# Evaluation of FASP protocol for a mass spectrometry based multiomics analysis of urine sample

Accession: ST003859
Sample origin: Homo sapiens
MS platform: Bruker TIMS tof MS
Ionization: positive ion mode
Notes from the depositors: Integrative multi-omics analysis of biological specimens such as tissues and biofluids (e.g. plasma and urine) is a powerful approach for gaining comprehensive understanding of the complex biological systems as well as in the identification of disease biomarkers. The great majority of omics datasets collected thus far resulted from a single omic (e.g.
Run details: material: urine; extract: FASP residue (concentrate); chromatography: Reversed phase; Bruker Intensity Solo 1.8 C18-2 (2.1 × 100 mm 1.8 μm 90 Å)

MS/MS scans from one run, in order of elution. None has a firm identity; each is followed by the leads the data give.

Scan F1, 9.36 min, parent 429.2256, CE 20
{429.2249, 1.00} (C25H33O6+ precursor)
{253.1941, 0.82} (C19H25+ (loss of C6H8O6))
{157.0989, 0.27}
{133.1001, 0.25} (C10H13+)
{145.1008, 0.23} (C11H13+)
{131.0841, 0.22} (C10H11+)
{253.1385, 0.21}
{147.1160, 0.20} (C11H15+)
{254.1969, 0.19}
{107.0856, 0.19} (C8H11+)
{119.0854, 0.18} (C9H11+)
{121.1010, 0.16} (C9H13+)
{254.1424, 0.16}
{149.1322, 0.15} (C11H17+)
Annotation?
Tentative composition C25H33O6+.

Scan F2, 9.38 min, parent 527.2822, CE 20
{333.2411, 1.00} (C21H33O3+ (loss of C6H10O7))
{351.2535, 0.59}
{315.2301, 0.24} (C21H31O2+)
{352.2552, 0.20}
{334.2446, 0.14}
{141.0176, 0.12} (C6H5O4+)
{135.1155, 0.11} (C10H15+)
{350.2329, 0.10}
{527.2769, 0.09} (C27H43O10+ precursor)
{219.1402, 0.08}
{269.2235, 0.08}
{203.1431, 0.07} (C14H19O+)
{223.1510, 0.07}
{509.2722, 0.07} (C27H41O9+ (loss of H2O))
What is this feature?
Ion C27H43O10+, likely [M+H]+ of C27H42O10; structure open.
Structure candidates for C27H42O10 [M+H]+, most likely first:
- CC12CC(=O)C3C(CCC4CC(OC5OC(C(=O)O)C(O)C(O)C5O)CCC43C)C1CCC2C(O)CO 0.20
- not listed 0.80

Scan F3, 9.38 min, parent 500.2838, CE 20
{253.1946, 1.00} (C19H25+)
{271.2036, 0.67} (C19H27O+)
{105.0691, 0.38} (C8H9+)
{149.1321, 0.30} (C11H17+)
{289.2152, 0.28} (C19H29O2+)
{133.0991, 0.28}
{447.2332, 0.25}
{211.1472, 0.23} (C16H19+)
{213.1631, 0.22} (C16H21+)
{326.1132, 0.22}
{162.1112, 0.20} (C7H16NO3+)
{141.0181, 0.19} (C6H5O4+)
{197.1316, 0.18} (C15H17+)
{189.1270, 0.18} (C13H17O+)
Which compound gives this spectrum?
Tentative composition C25H42NO9+.

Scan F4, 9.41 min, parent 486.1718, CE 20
{310.1399, 1.00} (C17H21NNaO3+ (loss of C6H8O6))
{279.1431, 0.40} (C12H23O7+)
{313.1988, 0.40}
{80.0519, 0.34}
{293.2099, 0.34}
{57.0693, 0.34} (C4H9+)
{131.0836, 0.33}
{43.0164, 0.29}
{486.1667, 0.26} (C23H29NNaO9+ precursor)
{271.2014, 0.24}
{41.0381, 0.24} (C3H5+)
{290.2191, 0.24}
{276.2026, 0.23}
{305.1741, 0.23} (C18H25O4+ (loss of C5H4NNaO5))
What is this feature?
Ion C23H29NNaO9+, likely [M+Na]+ of C23H29NO9; structure open. Another ion of the same compound would help confirm this.

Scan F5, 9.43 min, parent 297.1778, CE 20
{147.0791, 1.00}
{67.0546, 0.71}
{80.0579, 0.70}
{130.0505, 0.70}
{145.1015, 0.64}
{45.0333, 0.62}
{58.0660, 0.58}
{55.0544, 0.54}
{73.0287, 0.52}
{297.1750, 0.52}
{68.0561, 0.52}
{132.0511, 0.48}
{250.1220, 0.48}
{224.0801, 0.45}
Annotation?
Small ions: 73.0287 C3H5O2+, 67.0546 C5H7+, 55.0544 C4H7+, 45.0333 C2H5O+. No formula scored well. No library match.

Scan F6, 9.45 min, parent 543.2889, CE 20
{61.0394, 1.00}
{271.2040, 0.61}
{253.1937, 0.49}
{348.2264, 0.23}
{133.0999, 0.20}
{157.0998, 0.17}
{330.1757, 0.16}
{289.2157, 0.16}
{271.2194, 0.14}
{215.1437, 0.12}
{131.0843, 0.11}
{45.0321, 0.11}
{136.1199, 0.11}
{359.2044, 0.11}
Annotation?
No formula scored well. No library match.

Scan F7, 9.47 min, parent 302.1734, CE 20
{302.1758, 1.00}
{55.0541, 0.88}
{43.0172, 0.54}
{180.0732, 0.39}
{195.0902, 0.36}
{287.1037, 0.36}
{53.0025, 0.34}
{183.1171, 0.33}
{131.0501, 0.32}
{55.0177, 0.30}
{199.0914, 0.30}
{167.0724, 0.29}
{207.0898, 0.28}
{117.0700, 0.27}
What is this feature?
Small ions: 117.0700 C9H9+, 55.0541 C4H7+, 55.0177 C3H3O+, 43.0172 C2H3O+. No formula scored well. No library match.

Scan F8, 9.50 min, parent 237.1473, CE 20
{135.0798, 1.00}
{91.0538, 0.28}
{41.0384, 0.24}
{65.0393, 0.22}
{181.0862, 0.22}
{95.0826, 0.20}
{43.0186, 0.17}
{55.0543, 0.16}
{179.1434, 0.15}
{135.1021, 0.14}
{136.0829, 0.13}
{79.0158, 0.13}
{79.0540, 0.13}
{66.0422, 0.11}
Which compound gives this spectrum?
Mass differences fit C4H8 to 181.0862. Small ions: 135.0798 C9H11O+, 91.0538 C7H7+, 79.0540 C6H7+, 55.0543 C4H7+, 41.0384 C3H5+. Ranked ion formulas (unconfirmed): C14H21O3+, score 0.19. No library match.

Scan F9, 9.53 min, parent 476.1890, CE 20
{302.1734, 1.00} (C18H24NO3+ (loss of C6H6O6))
{300.1579, 0.46} (C18H22NO3+ (loss of C6H8O6))
{112.0745, 0.31} (C6H10NO+)
{169.0635, 0.31} (C12H9O+)
{476.1895, 0.24} (C24H30NO9+ precursor)
{215.0693, 0.23} (C13H11O3+)
{197.0602, 0.15}
{187.0762, 0.14}
{301.1380, 0.13}
{301.1607, 0.12}
{171.0794, 0.12} (C12H11O+)
{69.0702, 0.09} (C5H9+)
{180.1368, 0.09} (C11H18NO+)
{149.0603, 0.09}
Which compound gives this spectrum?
Tentative composition C24H30NO9+.

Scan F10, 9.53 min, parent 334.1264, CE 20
{201.0536, 1.00} (C12H9O3+ (loss of C5H11NO3))
{115.0536, 0.49} (C9H7+)
{202.0557, 0.14}
{149.0605, 0.13}
{173.0600, 0.11}
{43.0535, 0.09} (C3H7+)
{215.1072, 0.09}
{143.0503, 0.09}
{73.0283, 0.08} (C3H5O2+)
{91.0524, 0.08}
{107.0851, 0.07} (C8H11+)
{72.9384, 0.07}
{125.0594, 0.07} (C7H9O2+)
{80.9499, 0.06}
Which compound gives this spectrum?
Tentative composition C17H20NO6+. This scan alone may not settle the call.

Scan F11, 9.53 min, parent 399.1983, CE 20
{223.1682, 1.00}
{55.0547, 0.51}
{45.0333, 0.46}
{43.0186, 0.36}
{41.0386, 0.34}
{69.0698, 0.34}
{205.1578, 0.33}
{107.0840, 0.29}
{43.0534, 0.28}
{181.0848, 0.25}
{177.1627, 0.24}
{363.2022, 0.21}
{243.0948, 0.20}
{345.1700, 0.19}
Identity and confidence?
Mass differences fit C6H8O6 to 223.1682. Small ions: 69.0698 C5H9+, 45.0333 C2H5O+, 41.0386 C3H5+. No formula scored well. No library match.

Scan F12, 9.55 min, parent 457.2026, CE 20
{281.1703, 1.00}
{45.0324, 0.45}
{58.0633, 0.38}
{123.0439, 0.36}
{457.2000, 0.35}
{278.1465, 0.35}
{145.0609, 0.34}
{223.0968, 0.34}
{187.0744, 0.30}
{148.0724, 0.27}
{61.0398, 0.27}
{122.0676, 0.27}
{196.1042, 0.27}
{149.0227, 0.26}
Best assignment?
Mass differences fit C6H8O6 to 281.1703. Small ions: 123.0439 C7H7O2+. No formula scored well. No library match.

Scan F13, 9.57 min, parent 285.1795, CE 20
{130.0490, 1.00} (C5H8NO3+ (loss of C9H17NO))
{55.0542, 0.62} (C4H7+)
{69.0696, 0.58} (C5H9+)
{84.0433, 0.43} (C4H6NO+)
{41.0387, 0.42} (C3H5+)
{147.0750, 0.36} (C5H11N2O3+ (loss of C9H14O))
{139.1116, 0.23} (C9H15O+ (loss of C5H10N2O3))
{56.0489, 0.17} (C3H6N+)
{43.0174, 0.14} (C2H3O+)
{55.0177, 0.14} (C3H3O+)
{129.0665, 0.12}
{157.1014, 0.11} (C12H13+ (loss of C2H12N2O4))
{53.0386, 0.11} (C4H5+)
{61.0387, 0.09}
Which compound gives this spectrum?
Ion C14H25N2O4+, likely [M+H]+ of C14H24N2O4; structure open.

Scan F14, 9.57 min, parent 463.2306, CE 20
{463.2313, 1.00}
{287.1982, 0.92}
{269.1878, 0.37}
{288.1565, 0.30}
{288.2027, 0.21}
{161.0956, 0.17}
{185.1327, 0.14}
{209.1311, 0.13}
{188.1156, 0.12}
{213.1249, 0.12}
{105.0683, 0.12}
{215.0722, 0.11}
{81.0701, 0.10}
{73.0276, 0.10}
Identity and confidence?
Tentative composition C25H35O8+.

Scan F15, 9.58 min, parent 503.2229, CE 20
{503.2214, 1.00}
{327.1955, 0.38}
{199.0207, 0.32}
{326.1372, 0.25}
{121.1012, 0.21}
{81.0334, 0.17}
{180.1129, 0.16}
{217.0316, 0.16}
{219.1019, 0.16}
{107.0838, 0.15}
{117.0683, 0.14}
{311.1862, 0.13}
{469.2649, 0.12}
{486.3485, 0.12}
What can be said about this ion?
Tentative composition C25H36NaO9+.

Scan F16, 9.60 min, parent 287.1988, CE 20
{287.1995, 1.00} (C19H27O2+ precursor)
{229.1573, 0.26} (C16H21O+ (loss of C3H6O))
{269.1877, 0.15}
{147.0787, 0.13}
{131.0846, 0.12} (C10H11+ (loss of C9H16O2))
{205.1210, 0.11} (C13H17O2+ (loss of C6H10))
{159.0792, 0.11} (C11H11O+ (loss of C8H16O))
{133.0632, 0.10}
{115.0533, 0.09} (C9H7+ (loss of C10H20O2))
{157.0999, 0.08} (C12H13+ (loss of C7H14O2))
{195.1160, 0.08}
{133.1005, 0.08} (C10H13+ (loss of C9H14O2))
{145.0998, 0.08} (C11H13+ (loss of C8H14O2))
{41.0389, 0.07} (C3H5+)
Which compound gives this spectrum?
Tentative composition C19H27O2+.
Structure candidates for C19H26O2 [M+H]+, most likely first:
- Methyldienolone, CC1(O)CCC2C3CCC4=CC(=O)CCC4=C3CCC21C 0.14
- CC12CCC3C(CC=C4CC(O)CCC43C)C1=CCC2=O 0.04
- 17beta-Hydroxyandrosta-4,9(11)-dien-3-one, CC12CCC(=O)C=C1CCC1C2=CCC2(C)C(O)CCC12 0.04
- not listed 0.78

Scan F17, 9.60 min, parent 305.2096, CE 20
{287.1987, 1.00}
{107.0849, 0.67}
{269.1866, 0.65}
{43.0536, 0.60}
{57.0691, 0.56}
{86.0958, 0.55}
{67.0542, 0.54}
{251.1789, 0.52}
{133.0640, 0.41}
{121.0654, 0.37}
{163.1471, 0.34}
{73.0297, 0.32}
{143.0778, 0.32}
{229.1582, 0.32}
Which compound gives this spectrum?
Mass differences fit H2O to 287.1987, 3 H2O to 251.1789. Small ions: 163.1471 C12H19+, 107.0849 C8H11+, 86.0958 C5H12N+, 67.0542 C5H7+, 57.0691 C4H9+, 43.0536 C3H7+. No formula scored well. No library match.

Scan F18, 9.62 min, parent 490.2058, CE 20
{314.1744, 1.00} (C19H24NO3+ (loss of C6H8O6))
{229.0853, 0.89} (C14H13O3+)
{169.0650, 0.46} (C12H9O+)
{316.1905, 0.38} (C19H26NO3+ (loss of C6H6O6))
{201.0906, 0.35} (C13H13O2+)
{141.0700, 0.27} (C11H9+)
{112.0759, 0.20} (C6H10NO+)
{57.0334, 0.19} (C3H5O+)
{230.0867, 0.17}
{161.1341, 0.17}
{137.0582, 0.15} (C8H9O2+)
{297.2202, 0.13} (C21H29O+ (loss of C4H3NO8))
{490.2057, 0.12} (C25H32NO9+ precursor)
{197.0605, 0.11}
Which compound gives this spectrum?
Tentative composition C25H32NO9+.

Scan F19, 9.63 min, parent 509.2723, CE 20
{315.2304, 1.00} (C21H31O2+ (loss of C6H10O7))
{333.2409, 0.43} (C21H33O3+ (loss of C6H8O6))
{297.2189, 0.36}
{316.2338, 0.28}
{279.2106, 0.16} (C21H27+)
{334.2427, 0.15}
{187.1113, 0.14} (C13H15O+)
{131.0853, 0.12} (C10H11+)
{147.1141, 0.12}
{269.2248, 0.11} (C20H29+)
{223.1451, 0.11}
{145.0997, 0.10} (C11H13+)
{241.1936, 0.08} (C18H25+)
{255.2098, 0.08} (C19H27+)
Identity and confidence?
Tentative composition C27H41O9+.

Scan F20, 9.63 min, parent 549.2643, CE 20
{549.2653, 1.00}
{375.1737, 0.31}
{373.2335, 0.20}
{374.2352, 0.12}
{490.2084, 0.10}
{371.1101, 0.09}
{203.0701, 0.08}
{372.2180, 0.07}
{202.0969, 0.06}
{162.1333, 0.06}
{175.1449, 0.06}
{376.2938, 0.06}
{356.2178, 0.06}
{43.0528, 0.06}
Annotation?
Mass differences fit C6H8O6 to 373.2335. No formula scored well. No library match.

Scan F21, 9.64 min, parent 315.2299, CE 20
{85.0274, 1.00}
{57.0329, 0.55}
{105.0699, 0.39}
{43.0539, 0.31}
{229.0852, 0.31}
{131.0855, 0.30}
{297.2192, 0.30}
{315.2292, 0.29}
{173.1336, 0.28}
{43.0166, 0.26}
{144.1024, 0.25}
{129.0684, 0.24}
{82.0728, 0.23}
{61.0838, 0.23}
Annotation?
Mass differences fit H2O to 297.2192. Small ions: 131.0855 C10H11+, 105.0699 C8H9+, 57.0329 C3H5O+, 43.0539 C3H7+. No formula scored well. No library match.

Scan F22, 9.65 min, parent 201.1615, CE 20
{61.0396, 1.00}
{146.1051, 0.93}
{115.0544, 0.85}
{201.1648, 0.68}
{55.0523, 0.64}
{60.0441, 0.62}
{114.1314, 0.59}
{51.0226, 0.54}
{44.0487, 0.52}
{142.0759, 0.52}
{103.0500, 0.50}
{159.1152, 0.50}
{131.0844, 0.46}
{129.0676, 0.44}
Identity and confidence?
Mass differences fit C3H6 to 159.1152. Small ions: 131.0844 C10H11+, 103.0500 C3H7N2O2+, 51.0226 C4H3+. No formula scored well. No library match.

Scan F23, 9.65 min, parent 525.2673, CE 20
{331.2252, 1.00} (C21H31O3+ (loss of C6H10O7))
{349.2363, 0.69} (C21H33O4+ (loss of C6H8O6))
{332.2273, 0.20}
{313.2148, 0.17} (C21H29O2+)
{295.2066, 0.15}
{135.1157, 0.13} (C10H15+)
{314.2164, 0.12}
{157.1001, 0.12} (C12H13+)
{45.0337, 0.12} (C2H5O+)
{466.2509, 0.12}
{287.1990, 0.11} (C19H27O2+)
{465.2415, 0.11}
{288.2007, 0.10}
{184.1166, 0.08}
What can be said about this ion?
Tentative composition C27H41O10+.
Structure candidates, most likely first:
- CC12CC(=O)C3C(CCC4CC(OC5OC(C(=O)O)C(O)C(O)C5O)CCC43C)C1CCC2C(=O)CO as [M+H]+ 0.15
- Cortolone-3-glucuronide, CC12CC(OC3OC(C(=O)O)C(O)C(O)C3O)CCC1CCC1C2C(=O)CC2(C)C1CCC2(O)C(O)CO as [M+H-H2O]+ 0.05
- not listed 0.80

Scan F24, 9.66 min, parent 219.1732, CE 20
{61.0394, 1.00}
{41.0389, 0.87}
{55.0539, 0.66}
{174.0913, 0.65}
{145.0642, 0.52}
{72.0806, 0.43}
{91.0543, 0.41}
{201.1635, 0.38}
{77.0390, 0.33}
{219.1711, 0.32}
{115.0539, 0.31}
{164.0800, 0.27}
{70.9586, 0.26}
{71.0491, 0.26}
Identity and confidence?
Tentative composition C15H23O+.

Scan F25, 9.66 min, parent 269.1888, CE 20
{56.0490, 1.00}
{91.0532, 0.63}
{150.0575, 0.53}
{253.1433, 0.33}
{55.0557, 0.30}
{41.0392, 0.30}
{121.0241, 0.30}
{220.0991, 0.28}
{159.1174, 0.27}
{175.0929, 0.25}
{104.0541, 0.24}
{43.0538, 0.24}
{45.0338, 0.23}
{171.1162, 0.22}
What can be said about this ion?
Tentative composition C19H25O+. Another ion of the same compound would help confirm this. Some main peaks are unassigned, so the spectrum may be mixed.

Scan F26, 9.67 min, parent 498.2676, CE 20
{287.1985, 1.00} (C19H27O2+)
{305.2090, 0.37} (C19H29O3+ (loss of C6H11NO6))
{229.1593, 0.21}
{123.0797, 0.13} (C8H11O+)
{288.2029, 0.13}
{45.0359, 0.11}
{189.1261, 0.11} (C13H17O+)
{213.1626, 0.10} (C16H21+)
{289.2164, 0.10}
{324.1531, 0.10}
{169.0298, 0.09}
{269.1881, 0.08} (C19H25O+)
{285.2208, 0.08} (C20H29O+)
{251.1819, 0.08}
What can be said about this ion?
Tentative composition C25H40NO9+.
Structure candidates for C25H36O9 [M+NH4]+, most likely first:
- 11-Oxo-androsterone glucuronide, CC12CC(=O)C3C(CCC4CC(OC5OC(C(=O)O)C(O)C(O)C5O)CCC43C)C1CCC2=O 0.10
- not listed 0.90

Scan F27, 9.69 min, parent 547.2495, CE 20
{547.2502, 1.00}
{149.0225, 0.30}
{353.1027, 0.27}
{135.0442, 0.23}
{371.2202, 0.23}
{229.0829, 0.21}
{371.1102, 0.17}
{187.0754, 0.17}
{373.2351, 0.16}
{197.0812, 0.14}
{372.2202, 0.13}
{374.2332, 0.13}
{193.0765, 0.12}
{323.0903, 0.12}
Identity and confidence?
Tentative composition C27H40NaO10+. Another ion of the same compound would help confirm this.

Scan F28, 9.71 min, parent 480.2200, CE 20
{304.1898, 1.00} (C18H26NO3+ (loss of C6H8O6))
{305.1941, 0.17}
{303.1752, 0.16}
{112.0727, 0.15}
{123.0456, 0.14}
{305.1715, 0.13}
{86.0968, 0.11} (C5H12N+)
{145.0642, 0.10} (C10H9O+)
{69.0693, 0.10} (C5H9+)
{175.0380, 0.10} (C10H7O3+)
{176.0412, 0.08}
{480.2261, 0.08} (C24H34NO9+ precursor)
{187.1152, 0.07}
{147.0800, 0.07} (C10H11O+)
Identity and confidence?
Tentative composition C24H34NO9+. This scan alone may not settle the call.

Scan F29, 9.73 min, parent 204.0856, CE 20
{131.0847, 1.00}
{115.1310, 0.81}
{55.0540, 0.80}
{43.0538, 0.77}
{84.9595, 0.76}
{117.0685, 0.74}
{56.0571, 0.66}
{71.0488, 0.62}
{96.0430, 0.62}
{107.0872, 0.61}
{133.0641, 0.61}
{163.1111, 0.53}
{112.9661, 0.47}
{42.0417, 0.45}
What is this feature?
Small ions: 71.0488 C4H7O+, 55.0540 C4H7+, 43.0538 C3H7+. No formula scored well. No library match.
